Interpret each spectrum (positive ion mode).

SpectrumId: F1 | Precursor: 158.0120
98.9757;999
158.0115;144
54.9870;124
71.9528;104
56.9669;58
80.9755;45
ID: Reads as inorganic or metal-containing ion. RT = 6 s

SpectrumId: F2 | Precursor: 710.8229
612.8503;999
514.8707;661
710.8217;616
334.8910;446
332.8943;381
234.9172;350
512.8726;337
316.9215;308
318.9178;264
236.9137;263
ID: Reads as salt cluster ion (C9H13O20PNa7K2+). RT = 27 s

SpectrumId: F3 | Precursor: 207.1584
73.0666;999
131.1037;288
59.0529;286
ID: Best ion formula, uncertain: C10H23O4+. The call may need more than this one scan. Much of the strong signal is not assigned to this ion. RT = 30 s

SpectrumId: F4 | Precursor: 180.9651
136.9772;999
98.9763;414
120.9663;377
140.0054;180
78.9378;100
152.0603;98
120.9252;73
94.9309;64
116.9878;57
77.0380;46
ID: Reads as inorganic or metal-containing ion. RT = 33 s

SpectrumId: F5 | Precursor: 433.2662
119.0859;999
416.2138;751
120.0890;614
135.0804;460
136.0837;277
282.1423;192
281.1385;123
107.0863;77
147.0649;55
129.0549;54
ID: Fragments with one fitting formula: 119.0859 C9H11+, 107.0863 C8H11+. RT = 41 s

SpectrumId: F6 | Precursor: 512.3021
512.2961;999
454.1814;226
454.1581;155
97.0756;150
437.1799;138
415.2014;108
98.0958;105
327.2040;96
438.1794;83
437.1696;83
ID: Fragments with one fitting formula: 98.0958 C6H12N+, 97.0756 C5H9N2+. RT = 41 s

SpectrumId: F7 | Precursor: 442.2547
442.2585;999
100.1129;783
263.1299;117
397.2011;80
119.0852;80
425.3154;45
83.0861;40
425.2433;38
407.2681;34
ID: Fragments with one fitting formula: 119.0852 C9H11+, 100.1129 C6H14N+, 83.0861 C6H11+. Ranked ion formulas (unconfirmed): C19H41NO8P+ 0.40. RT = 58 s

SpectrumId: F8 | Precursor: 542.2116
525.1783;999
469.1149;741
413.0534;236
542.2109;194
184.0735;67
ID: Ranked ion formulas (unconfirmed): C30H33NNaO7+ 0.08. RT = 62 s

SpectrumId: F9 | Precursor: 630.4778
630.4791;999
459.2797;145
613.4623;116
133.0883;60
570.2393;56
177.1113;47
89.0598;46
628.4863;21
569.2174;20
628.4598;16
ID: Best ion formula, uncertain: C31H68NO11+. The call may need more than this one scan. RT = 80 s

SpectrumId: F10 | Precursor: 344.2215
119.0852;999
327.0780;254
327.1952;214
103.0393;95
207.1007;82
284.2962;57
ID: Precursor loses NH3 to 327.1952. Ranked ion formulas (unconfirmed): C21H30NO3+ 0.88. If C21H30NO3+: peaks explained: 327.1952 C21H27O3+, 119.0852 C9H11+, 103.0393 C4H7O3+. RT = 97 s

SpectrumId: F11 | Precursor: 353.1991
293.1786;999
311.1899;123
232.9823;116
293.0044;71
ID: Precursor loses C2H2O to 311.1899, C2H4O2 to 293.1786. Ranked ion formulas (unconfirmed): C16H33O6S+ 0.09. RT = 100 s

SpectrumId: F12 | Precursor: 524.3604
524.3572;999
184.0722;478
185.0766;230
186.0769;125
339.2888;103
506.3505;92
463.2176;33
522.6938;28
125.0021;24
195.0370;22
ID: Best ion formula, uncertain: C26H53NO7P+. The selected precursor is its M+2 isotope peak. RT = 105 s

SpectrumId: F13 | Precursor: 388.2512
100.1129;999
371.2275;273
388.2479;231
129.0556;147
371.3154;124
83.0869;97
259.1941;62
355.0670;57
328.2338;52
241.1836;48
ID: Precursor loses NH3 to 371.2275. Ranked ion formulas (unconfirmed): C20H38NO4S+ 0.78. If C20H38NO4S+: main product ions: 371.2275 C20H35O4S+, 129.0556 C6H9O3+. RT = 143 s

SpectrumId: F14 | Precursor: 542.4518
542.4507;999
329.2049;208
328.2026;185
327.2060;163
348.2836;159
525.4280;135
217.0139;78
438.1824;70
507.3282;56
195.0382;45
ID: Best ion formula, uncertain: C28H62NO8+. The selected precursor is its M+2 isotope peak. RT = 152 s

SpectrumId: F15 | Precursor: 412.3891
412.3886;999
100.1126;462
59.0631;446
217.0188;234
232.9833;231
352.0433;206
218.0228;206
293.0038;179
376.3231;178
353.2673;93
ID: Fragments with one fitting formula: 100.1126 C6H14N+. RT = 156 s

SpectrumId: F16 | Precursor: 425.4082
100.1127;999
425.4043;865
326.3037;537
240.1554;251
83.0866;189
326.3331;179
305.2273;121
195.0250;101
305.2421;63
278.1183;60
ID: Fragments with one fitting formula: 100.1127 C6H14N+, 83.0866 C6H11+. RT = 156 s

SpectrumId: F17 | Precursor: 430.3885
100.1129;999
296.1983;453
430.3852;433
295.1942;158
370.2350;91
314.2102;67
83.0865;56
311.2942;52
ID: Fragments with one fitting formula: 100.1129 C6H14N+, 83.0865 C6H11+. RT = 174 s

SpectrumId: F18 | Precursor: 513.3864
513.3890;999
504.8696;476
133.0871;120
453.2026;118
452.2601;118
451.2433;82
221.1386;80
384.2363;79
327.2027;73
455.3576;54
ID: Fragments with one fitting formula: 133.0871 C6H13O3+. Often a marker: 133.0871 (polyethylene glycol unit); isomers are possible. RT = 179 s

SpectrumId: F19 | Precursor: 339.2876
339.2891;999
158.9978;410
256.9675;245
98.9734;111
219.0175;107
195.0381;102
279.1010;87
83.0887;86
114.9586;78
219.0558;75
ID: Not annotated. RT = 181 s

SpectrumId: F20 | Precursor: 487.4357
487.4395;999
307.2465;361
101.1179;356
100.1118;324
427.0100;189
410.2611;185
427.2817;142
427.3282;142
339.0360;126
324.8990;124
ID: Fragments with one fitting formula: 100.1118 C6H14N+. RT = 190 s

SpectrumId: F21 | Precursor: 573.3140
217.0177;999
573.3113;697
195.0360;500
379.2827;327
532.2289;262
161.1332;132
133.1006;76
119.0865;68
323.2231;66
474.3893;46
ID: Fragments with one fitting formula: 161.1332 C12H17+, 119.0865 C9H11+. RT = 193 s

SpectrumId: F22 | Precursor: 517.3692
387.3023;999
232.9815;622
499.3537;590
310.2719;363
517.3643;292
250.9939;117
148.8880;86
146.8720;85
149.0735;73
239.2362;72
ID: Best ion formula, uncertain: C27H53N2O5S+. A better scan would help confirm this. RT = 195 s

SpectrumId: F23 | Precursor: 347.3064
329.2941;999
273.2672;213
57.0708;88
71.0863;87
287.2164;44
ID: Ranked ion formulas (unconfirmed): C22H39N2O+ 0.82. The first would be C22H38N2O as [M+H]+. If C22H39N2O+: fragments: 329.2941 C22H37N2+, 71.0863 C5H11+, 57.0708 C4H9+. RT = 197 s

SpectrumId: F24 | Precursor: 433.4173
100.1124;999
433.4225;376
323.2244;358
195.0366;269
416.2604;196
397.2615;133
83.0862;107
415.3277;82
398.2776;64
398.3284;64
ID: Fragments with one fitting formula: 100.1124 C6H14N+, 83.0862 C6H11+. RT = 214 s

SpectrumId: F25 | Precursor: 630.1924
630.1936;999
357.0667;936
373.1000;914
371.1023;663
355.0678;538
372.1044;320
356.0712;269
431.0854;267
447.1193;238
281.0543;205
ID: Ranked ion formulas (unconfirmed): C29H32N3O13+ 0.12. RT = 237 s

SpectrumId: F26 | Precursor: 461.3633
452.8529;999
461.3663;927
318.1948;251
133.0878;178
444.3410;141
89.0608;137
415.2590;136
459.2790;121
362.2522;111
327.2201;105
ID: Precursor loses NH3 to 444.3410. Fragments with one fitting formula: 89.0608 C4H9O2+. RT = 239 s

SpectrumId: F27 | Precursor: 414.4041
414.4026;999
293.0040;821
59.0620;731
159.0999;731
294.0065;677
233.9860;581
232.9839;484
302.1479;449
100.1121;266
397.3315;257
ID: Fragments with one fitting formula: 100.1121 C6H14N+. RT = 262 s

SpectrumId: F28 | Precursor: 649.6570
312.3260;999 C20H42NO+
338.3419;796 C22H44NO+
649.6534;321
303.3095;56
321.3047;53
ID: Best ion formula, uncertain: C42H85N2O2+. RT = 275 s

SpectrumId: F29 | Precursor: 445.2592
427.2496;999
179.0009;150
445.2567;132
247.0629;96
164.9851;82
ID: Precursor loses H2O to 427.2496. Ranked ion formulas (unconfirmed): C26H38ClN2O2+ 0.31; C23H41O6S+ 0.14. RT = 280 s

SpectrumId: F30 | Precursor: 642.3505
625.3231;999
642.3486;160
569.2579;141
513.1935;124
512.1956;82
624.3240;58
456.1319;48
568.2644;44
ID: Ranked ion formulas (unconfirmed): C32H52NO12+ 0.10. RT = 289 s

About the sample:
Organism: Mus musculus
Genotype: wild type
Treatment: control diet
Method: QTOF positive mode
Material: sciatic nerve
Time: 36 weeks of age
Strain: BTBR
Title: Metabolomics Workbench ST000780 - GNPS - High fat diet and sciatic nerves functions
